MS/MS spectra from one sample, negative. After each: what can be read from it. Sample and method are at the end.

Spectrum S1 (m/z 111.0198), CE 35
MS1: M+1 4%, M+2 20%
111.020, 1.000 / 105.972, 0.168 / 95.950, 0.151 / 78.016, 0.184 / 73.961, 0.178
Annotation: Reads as inorganic or metal-containing ion. (p = 0.65). RT 14.0 min.

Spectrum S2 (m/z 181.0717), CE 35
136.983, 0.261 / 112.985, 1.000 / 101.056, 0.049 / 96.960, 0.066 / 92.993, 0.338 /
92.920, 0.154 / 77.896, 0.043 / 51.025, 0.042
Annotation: Tentative composition C6H13O6-. Some main peaks are unassigned, so the spectrum may be mixed. The spectrum may be mixed. RT 14.0 min.

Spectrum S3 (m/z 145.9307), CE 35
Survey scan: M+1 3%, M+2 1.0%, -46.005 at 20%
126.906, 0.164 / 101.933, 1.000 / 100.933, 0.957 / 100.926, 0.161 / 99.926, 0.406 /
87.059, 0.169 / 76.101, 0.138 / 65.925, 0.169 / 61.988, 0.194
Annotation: Reads as inorganic or metal-containing ion. (p = 0.80). RT 14.0 min.

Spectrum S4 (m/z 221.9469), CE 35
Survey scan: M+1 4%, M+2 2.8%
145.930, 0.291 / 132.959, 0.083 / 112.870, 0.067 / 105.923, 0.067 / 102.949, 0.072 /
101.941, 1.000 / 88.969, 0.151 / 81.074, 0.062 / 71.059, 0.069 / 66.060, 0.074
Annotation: Reads as inorganic or metal-containing ion. (p = 0.80). RT 14.0 min.

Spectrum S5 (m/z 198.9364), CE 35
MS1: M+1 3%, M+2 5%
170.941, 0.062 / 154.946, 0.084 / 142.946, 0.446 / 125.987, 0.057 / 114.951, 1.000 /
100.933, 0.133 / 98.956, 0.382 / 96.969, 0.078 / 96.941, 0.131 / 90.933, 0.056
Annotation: Reads as inorganic or metal-containing ion. (p = 0.80). RT 14.0 min.

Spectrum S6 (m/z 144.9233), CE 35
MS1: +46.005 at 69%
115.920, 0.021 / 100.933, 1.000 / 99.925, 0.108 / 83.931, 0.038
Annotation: Reads as inorganic or metal-containing ion. (p = 0.80). RT 14.0 min.

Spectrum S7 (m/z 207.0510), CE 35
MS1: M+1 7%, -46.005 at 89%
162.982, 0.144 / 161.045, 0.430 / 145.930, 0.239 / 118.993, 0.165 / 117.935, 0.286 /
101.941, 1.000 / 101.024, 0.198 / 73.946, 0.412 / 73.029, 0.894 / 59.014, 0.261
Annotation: The ion is C7H11O7-. Some main peaks are unassigned, so the spectrum may be mixed. RT 14.0 min.

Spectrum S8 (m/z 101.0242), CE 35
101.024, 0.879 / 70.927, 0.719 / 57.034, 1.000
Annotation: C4H5O3-; most likely C4H6O3 as [M-H]-. No structure assigned. (p = 0.89) The spectrum may be mixed. RT 14.0 min.
Ranked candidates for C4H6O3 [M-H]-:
  Acetoacetic acid, CC(=O)CC(=O)O (8%)
  Succinic acid semialdehyde, O=CCCC(=O)O (8%)
  3-hydroxy-2-methylprop-2-enoic acid, CC(=CO)C(=O)O (8%)
  2-hydroxy-2-butenoic acid, CC=C(O)C(=O)O (8%)
  not listed (68%)
Assigned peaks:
  57.034 = C3H5O- (loss of CO2)
  101.024 = C4H5O3- precursor

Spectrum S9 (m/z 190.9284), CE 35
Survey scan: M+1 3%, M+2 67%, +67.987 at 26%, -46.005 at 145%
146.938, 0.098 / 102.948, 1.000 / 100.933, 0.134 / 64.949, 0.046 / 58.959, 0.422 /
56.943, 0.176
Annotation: Reads as inorganic or metal-containing ion. (p = 0.80). RT 14.0 min.

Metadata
Species: Homo sapiens
Instrument: Thermo Fusion Tribrid Orbitrap
Preparation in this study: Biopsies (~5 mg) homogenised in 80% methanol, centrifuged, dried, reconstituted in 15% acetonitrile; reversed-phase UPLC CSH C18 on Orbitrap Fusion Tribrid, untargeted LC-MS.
Run details: clinical group: ulcerative colitis; material: colon biopsy; treatment: before FMT-AID; sample source: Biopsy; factor: Pre-FMT
Dataset: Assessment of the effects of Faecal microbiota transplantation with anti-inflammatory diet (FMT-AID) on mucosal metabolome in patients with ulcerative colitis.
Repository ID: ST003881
